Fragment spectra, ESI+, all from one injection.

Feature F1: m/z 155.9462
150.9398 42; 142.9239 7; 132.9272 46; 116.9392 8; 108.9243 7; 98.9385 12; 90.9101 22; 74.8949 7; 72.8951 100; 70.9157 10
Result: Reads as inorganic or metal-containing ion. Estimated probability 0.80. RT = 570 s

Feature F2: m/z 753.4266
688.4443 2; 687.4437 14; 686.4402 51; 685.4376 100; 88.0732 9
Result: Formula candidates: C40H67O9P2+ (score 0.13, explains 85%). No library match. RT = 506 s

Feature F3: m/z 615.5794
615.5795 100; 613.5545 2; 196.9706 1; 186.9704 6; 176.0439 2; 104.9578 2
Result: Reads as inorganic or metal-containing ion. Estimated probability 0.80. RT = 527 s

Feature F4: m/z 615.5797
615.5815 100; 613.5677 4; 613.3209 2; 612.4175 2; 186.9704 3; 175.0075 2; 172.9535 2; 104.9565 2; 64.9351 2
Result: Reads as inorganic or metal-containing ion. Estimated probability 0.65. RT = 525 s

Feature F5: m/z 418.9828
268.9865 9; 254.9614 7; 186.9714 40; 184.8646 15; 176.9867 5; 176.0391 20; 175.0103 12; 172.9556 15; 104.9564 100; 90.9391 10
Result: Reads as inorganic or metal-containing ion. Estimated probability 0.80. RT = 480 s

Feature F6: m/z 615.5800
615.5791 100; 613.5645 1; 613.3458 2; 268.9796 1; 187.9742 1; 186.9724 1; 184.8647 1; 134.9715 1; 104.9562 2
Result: Reads as inorganic or metal-containing ion. Estimated probability 0.65. RT = 547 s

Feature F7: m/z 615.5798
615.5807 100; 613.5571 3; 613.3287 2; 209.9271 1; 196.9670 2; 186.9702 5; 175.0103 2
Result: Reads as inorganic or metal-containing ion. Estimated probability 0.65. RT = 528 s

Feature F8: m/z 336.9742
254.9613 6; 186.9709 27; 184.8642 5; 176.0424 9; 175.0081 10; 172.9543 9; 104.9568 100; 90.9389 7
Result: Reads as inorganic or metal-containing ion. Estimated probability 0.80. RT = 488 s

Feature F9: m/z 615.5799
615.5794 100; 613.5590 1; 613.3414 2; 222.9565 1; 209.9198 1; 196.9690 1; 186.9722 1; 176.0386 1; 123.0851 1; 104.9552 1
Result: Reads as inorganic or metal-containing ion. A better scan would help confirm this. Estimated probability 0.78. RT = 544 s

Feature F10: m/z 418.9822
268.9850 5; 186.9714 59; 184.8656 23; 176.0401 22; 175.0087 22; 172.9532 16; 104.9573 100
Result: Reads as inorganic or metal-containing ion. Estimated probability 0.80. RT = 481 s

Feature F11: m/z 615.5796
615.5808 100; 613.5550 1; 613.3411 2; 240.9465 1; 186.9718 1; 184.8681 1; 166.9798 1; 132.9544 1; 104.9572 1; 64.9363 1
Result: Reads as inorganic or metal-containing ion. Estimated probability 0.80. RT = 546 s

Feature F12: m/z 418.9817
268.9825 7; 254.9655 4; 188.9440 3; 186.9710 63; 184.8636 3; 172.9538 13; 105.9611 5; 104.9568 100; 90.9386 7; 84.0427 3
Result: Reads as inorganic or metal-containing ion. Estimated probability 0.80. RT = 568 s

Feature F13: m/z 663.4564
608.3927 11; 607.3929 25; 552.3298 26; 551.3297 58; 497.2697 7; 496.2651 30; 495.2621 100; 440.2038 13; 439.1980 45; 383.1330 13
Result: Ion formula probably C42H64O4P+. This spectrum alone may not be enough to confirm it. RT = 505 s

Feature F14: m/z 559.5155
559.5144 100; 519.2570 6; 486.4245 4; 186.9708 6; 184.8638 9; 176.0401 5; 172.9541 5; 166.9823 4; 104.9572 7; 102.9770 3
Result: Reads as inorganic or metal-containing ion. Estimated probability 0.80. RT = 550 s

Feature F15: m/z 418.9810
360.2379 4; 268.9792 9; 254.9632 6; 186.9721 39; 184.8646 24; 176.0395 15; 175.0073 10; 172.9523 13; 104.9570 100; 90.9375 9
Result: Reads as inorganic or metal-containing ion. Estimated probability 0.80. RT = 475 s

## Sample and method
Source: Paenibacillus
Instrument: impact HD
Material: bacterial culture extract
Medium: Nutrient Broth
Treatment: coffee extract
Time: 96 h
Dataset: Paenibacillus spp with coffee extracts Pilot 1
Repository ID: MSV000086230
